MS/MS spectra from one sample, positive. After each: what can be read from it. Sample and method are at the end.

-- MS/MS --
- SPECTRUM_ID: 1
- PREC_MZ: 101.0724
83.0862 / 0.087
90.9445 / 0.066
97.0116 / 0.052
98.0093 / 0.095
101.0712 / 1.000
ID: Best ion formula, uncertain: C4H9N2O+. Elutes at 7.9 min.

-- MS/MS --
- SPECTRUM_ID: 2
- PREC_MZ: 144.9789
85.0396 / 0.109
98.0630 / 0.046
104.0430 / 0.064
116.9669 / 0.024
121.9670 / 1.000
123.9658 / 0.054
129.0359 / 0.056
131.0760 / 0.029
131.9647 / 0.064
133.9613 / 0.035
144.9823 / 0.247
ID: Likely inorganic or metal-containing ion. Confidence 0.80. Elutes at 8.0 min.

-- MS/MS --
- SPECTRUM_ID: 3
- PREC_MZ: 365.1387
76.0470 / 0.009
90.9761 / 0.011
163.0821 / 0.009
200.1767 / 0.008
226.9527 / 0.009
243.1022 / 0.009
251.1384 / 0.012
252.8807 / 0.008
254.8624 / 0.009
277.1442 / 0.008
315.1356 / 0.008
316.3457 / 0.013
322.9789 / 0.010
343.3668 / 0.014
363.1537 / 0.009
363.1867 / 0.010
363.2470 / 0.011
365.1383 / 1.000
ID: Best ion formula, uncertain: C20H22NaO5+. This ion alone may not settle the call. Elutes at 8.0 min.

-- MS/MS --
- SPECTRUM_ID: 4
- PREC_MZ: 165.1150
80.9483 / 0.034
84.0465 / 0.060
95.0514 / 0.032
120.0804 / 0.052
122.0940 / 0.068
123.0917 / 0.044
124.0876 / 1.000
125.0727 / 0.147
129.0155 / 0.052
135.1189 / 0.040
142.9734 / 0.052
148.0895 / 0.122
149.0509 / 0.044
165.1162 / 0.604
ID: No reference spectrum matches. Tentative formulas, best first: C8H13N4+ 0.31. Elutes at 8.1 min.

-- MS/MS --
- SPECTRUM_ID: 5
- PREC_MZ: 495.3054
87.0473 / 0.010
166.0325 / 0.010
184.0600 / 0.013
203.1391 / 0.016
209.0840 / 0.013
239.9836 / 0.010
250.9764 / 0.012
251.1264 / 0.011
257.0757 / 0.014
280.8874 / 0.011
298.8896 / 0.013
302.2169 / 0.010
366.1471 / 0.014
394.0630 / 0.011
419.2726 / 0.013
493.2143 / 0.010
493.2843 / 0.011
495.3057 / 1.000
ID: Best ion formula, uncertain: C29H44NaO5+. This ion alone may not settle the call. Elutes at 8.2 min.

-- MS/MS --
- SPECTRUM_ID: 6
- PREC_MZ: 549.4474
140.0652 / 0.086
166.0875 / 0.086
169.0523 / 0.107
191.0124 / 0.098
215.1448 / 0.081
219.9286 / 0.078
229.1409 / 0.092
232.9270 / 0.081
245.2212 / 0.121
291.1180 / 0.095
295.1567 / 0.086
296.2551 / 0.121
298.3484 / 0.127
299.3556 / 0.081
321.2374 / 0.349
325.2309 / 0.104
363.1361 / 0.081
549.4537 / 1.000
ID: Best ion formula, uncertain: C32H62NaO5+. This ion alone may not settle the call. Elutes at 8.7 min.

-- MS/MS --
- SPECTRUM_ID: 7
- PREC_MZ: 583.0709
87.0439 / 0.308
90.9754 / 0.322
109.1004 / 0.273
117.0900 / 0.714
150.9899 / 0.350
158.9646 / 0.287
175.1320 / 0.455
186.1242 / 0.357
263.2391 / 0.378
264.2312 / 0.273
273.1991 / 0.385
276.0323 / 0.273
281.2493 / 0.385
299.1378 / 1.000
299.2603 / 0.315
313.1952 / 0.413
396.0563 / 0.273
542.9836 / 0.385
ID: Likely inorganic or metal-containing ion. This scan alone may not settle the call. Confidence 0.73. Elutes at 8.8 min.

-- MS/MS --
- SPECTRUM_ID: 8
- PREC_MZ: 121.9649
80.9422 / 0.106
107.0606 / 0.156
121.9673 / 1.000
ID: Likely inorganic or metal-containing ion. This scan alone may not settle the call. Confidence 0.75. Elutes at 8.8 min.

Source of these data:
Organism: Homo sapiens
MS platform: impact
Time: day 0
Material: feces
Clinical group: healthy
Method: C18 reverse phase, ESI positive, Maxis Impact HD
Extract: ethanol-water (9:1)
Title: Malawi Legume Study
